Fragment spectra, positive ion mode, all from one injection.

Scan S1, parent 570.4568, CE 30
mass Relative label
57.0705 12.0 C4H9+
69.0703 7.4 C5H9+
71.0861 6.4 C5H11+
81.0704 7.5 C6H9+
83.0858 6.5 C6H11+
85.1015 7.9 C6H13+
87.0444 7.4 C4H7O2+
89.0600 100.0 C4H9O2+
95.0857 11.2 C7H11+
97.1014 6.2 C7H13+
109.1013 4.7 C8H13+
123.0952 3.9
123.1166 8.1 C9H15+
133.0857 58.1 C6H13O3+
177.1119 15.2 C8H17O4+
194.9366 4.9
210.0687 15.0
210.0807 61.4
348.8178 4.5
402.7090 3.8
482.4857 4.7
538.6925 5.0
Assignment: Tentatively CCCCCCCCCCCCCOCCOCCOCCOCCOCCOCCOCCOCCO or a related isomer (C29H60O9, [M+NH4]+). (p = 0.51). It comes off at 10.1 min.
Possible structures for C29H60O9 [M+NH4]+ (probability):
CCCCCCCCCCCCCOCCOCCOCCOCCOCCOCCOCCOCCO, p=0.38
CC(C)CCCCCCCCCCOCCOCCOCCOCCOCCOCCOCCOCCO, p=0.03
none of these, p=0.59

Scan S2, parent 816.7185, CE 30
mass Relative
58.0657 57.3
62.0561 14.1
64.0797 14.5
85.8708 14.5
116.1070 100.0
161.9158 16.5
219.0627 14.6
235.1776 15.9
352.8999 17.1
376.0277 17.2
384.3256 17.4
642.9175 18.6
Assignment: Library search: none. Formula: undetermined. By mass alone: 116.1070 C6H14NO+, 58.0657 C3H8N+. It comes off at 10.1 min.

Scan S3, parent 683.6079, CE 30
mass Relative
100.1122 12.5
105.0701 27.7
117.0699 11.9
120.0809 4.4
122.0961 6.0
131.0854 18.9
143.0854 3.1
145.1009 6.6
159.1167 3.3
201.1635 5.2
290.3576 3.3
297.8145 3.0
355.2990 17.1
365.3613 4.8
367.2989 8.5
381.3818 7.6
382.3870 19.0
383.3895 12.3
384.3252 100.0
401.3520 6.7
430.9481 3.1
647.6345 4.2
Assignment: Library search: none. Formula: undetermined. By mass alone: 145.1009 C11H13+, 131.0854 C10H11+, 122.0961 C8H12N+, 117.0699 C9H9+, 105.0701 C8H9+, 100.1122 C6H14N+. It comes off at 10.1 min.

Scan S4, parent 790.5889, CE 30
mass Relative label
55.0673 6.4
59.0554 6.9
59.9932 6.3
89.0600 100.0 C4H9O2+
91.0578 7.8
131.0701 8.8 C6H11O3+
133.0858 46.1 C6H13O3+
165.8635 7.0
184.0733 9.4
193.8807 8.1
558.9843 8.4
600.6359 9.0
600.6841 8.8
609.1724 9.4
Assignment: Ion formula probably C39H84NO14+. The call may need more than this one scan. (p = 0.51). It comes off at 10.1 min.
Possible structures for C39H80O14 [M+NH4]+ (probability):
CCCCCCCCCCCCCOCCOCCOCCOCCOCCOCCOCCOCCOCCOCCOCCOCCOCCO, p=0.12
none of these, p=0.88

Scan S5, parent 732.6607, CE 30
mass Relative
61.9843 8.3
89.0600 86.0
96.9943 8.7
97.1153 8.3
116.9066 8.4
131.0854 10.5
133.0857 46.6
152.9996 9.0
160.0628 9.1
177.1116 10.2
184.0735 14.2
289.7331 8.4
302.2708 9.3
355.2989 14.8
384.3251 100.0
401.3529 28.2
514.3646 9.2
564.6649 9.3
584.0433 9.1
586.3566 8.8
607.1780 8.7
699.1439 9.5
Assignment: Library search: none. Formula: undetermined. By mass alone: 133.0857 C6H13O3+, 131.0854 C10H11+, 89.0600 C4H9O2+. Commonly read as 133.0857 (polyethylene glycol unit), 89.0600 (polyethylene glycol unit), though other structures fit. It comes off at 10.1 min.

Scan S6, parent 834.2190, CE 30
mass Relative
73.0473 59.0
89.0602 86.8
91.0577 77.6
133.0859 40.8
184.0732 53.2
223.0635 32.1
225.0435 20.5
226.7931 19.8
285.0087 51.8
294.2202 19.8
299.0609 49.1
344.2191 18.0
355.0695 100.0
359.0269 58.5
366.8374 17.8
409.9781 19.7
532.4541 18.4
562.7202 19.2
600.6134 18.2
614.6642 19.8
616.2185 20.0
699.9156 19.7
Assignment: Likely siloxane background ion. A better scan would help confirm this. (p = 0.93). It comes off at 10.1 min.

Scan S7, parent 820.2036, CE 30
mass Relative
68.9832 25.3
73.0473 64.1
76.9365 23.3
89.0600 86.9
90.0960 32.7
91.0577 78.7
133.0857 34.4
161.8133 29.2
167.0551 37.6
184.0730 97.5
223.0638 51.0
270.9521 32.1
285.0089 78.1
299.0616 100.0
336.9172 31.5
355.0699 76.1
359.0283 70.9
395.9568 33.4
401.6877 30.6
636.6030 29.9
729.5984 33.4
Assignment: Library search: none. Formula: undetermined. By mass alone: 133.0857 C6H13O3+, 89.0600 C4H9O2+. Commonly read as 133.0857 (polyethylene glycol unit), 89.0600 (polyethylene glycol unit), though other structures fit. It comes off at 10.1 min.

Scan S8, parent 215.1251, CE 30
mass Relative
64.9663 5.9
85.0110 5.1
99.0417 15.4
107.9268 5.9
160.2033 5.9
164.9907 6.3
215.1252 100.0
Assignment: Ion formula probably C9H20NaO4+. A better scan would help confirm this. It comes off at 10.1 min.

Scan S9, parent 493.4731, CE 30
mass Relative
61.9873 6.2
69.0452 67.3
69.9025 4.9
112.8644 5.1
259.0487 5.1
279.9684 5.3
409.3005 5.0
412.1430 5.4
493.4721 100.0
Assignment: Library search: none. Formula candidates: C31H61N2O2+, score 0.25. By mass alone: 69.0452 C3H5N2+. It comes off at 10.1 min.

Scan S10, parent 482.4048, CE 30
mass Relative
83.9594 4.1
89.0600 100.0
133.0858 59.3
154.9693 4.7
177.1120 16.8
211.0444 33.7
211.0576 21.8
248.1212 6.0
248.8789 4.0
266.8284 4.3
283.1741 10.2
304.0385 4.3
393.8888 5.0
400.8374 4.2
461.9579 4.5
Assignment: C25H56NO7+; most likely C25H52O7 as [M+NH4]+. No structure assigned. Likely class: Organooxygen compounds. A better scan would help confirm this. (p = 0.84). It comes off at 10.1 min.
Possible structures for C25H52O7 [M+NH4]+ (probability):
CCCCCCCCCCCCCOCCOCCOCCOCCOCCOCCO, p=0.22
CCCCCCCCCCCC(C)OCCOCCOCCOCCOCCOCCO (in silico), p=0.06
none of these, p=0.72

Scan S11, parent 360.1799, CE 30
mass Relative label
58.9587 8.4
105.0339 19.8 C7H5O+
140.0965 10.3
144.0533 9.6
161.9254 12.6
163.0749 100.0 C10H11O2+
211.2135 10.4
214.9084 10.9
271.9095 11.1
311.2363 9.5
Assignment: Ion formula probably C20H26NO5+. (p = 0.87). It comes off at 10.1 min.
Possible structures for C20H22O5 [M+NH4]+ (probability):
Di(propylene glycol) dibenzoate, CC(COCC(C)OC(=O)c1ccccc1)OC(=O)c1ccccc1, p=0.16
none of these, p=0.84

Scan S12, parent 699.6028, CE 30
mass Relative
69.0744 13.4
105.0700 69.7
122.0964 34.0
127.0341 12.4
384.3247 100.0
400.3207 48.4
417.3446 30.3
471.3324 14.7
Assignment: Likely siloxane background ion. A better scan would help confirm this. (p = 0.93). It comes off at 10.1 min.

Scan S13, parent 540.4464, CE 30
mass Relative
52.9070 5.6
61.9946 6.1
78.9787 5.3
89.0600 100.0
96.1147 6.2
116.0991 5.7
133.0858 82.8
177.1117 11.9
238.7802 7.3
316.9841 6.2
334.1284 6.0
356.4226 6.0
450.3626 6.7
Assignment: Ion formula probably C28H62NO8+. The call may need more than this one scan. (p = 0.77). It comes off at 10.1 min.
Possible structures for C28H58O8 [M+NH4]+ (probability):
Poly THF n7, OCCCCOCCCCOCCCCOCCCCOCCCCOCCCCOCCCCO, p=0.16
none of these, p=0.84

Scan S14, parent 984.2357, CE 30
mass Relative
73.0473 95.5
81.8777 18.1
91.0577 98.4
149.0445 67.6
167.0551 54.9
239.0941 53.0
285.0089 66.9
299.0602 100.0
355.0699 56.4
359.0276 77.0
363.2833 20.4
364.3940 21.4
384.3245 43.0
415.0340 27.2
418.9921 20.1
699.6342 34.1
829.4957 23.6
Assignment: Likely siloxane background ion. (p = 0.95). It comes off at 10.1 min.

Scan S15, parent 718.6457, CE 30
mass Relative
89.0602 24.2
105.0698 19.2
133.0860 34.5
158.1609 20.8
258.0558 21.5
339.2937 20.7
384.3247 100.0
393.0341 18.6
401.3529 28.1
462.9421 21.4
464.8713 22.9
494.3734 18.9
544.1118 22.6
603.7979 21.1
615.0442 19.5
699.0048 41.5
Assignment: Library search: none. Formula: undetermined. By mass alone: 133.0860 C6H13O3+, 105.0698 C8H9+, 89.0602 C4H9O2+. Commonly read as 133.0860 (polyethylene glycol unit), 89.0602 (polyethylene glycol unit), though other structures fit. It comes off at 10.1 min.

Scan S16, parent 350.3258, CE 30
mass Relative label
62.0000 33.0
87.9157 24.5
89.0599 100.0
151.0961 74.7 C6H15O4+
Assignment: Tentatively 2-[2-(2-tridecoxyethoxy)ethoxy]ethanol, CCCCCCCCCCCCCOCCOCCOCCO or a related isomer (C19H40O4, [M+NH4]+). (p = 0.52). It comes off at 10.1 min.
Possible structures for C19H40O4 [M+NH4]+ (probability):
2-[2-(2-tridecoxyethoxy)ethoxy]ethanol, CCCCCCCCCCCCCOCCOCCOCCO, p=0.52
none of these, p=0.48

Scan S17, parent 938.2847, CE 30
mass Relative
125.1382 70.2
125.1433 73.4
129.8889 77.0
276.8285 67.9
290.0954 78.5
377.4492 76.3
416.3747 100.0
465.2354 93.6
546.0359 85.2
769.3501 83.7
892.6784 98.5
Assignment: Likely siloxane background ion. A better scan would help confirm this. (p = 0.93). It comes off at 10.1 min.

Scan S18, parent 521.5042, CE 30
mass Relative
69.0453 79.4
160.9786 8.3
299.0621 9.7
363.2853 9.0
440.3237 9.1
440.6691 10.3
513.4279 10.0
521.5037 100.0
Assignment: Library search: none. Formula candidates: C33H65N2O2+, score 0.29. By mass alone: 69.0453 C3H5N2+. It comes off at 10.1 min.

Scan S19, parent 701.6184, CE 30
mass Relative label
105.0700 11.7 C8H9+
117.0699 7.7 C9H9+
122.0965 4.2 C8H12N+
131.0853 10.8 C10H11+
145.1009 4.6 C11H13+
159.1167 2.2
173.1320 2.1
187.1477 2.3
201.1634 2.1
355.2987 14.1
367.2984 4.6
384.3249 100.0
401.3514 16.9
Assignment: Ion formula probably C44H81N2O4+. Likely class: Fatty Acyls. (p = 0.67). It comes off at 10.1 min.
Possible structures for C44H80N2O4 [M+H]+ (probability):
CCCCCCC(O)CCCCCCCCCCC(=O)NCc1cccc(CNC(=O)CCCCCCCCCCC(O)CCCCCC)c1, p=0.51
none of these, p=0.49

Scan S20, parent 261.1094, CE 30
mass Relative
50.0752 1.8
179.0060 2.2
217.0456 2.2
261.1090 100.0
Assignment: Composition C13H18NaO4+; not identified further. Another ion of the same compound would help confirm this. It comes off at 10.1 min.

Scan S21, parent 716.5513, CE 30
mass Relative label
71.9183 8.2
87.0444 14.4 C4H7O2+
89.0600 100.0 C4H9O2+
103.9887 10.5
105.0697 9.6 C8H9+
112.0617 9.3
115.0452 9.0
120.0761 10.2
133.0858 84.4 C6H13O3+
153.8891 9.9
161.9346 10.0
250.8980 10.1
324.1815 10.0 C17H26NO5+
384.3240 14.8
448.0613 11.1
511.8551 9.7
517.3755 10.4
625.8973 9.8
Assignment: Ion formula probably C36H78NO12+. (p = 0.53). It comes off at 10.1 min.

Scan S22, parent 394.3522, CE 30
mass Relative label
89.0601 83.5
133.0858 62.5
195.1227 69.2 C8H19O5+
211.8186 100.0
244.9684 12.1
272.0397 11.8
301.7692 12.2
309.6808 14.2
Assignment: Ion formula probably C21H48NO5+. (p = 0.54). It comes off at 10.1 min.
Possible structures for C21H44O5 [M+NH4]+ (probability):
2-[2-[2-(2-tridecoxyethoxy)ethoxy]ethoxy]ethanol, CCCCCCCCCCCCCOCCOCCOCCOCCO, p=0.27
none of these, p=0.73

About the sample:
Mass spectrometer: Thermo Q Exactive HF-X Orbitrap
Preparation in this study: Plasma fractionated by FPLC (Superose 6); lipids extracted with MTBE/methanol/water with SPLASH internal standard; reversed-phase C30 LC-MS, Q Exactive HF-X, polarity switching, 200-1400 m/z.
Method: reversed phase C30, polarity switching
Run type: pooled QC
Run details: chromatography: Reversed phase; Thermo Accucore C30 (150 x 2.1 mm, 2.6 µm); sec fraction: QC Pool; sample source: Plasma VLDL Fraction
Data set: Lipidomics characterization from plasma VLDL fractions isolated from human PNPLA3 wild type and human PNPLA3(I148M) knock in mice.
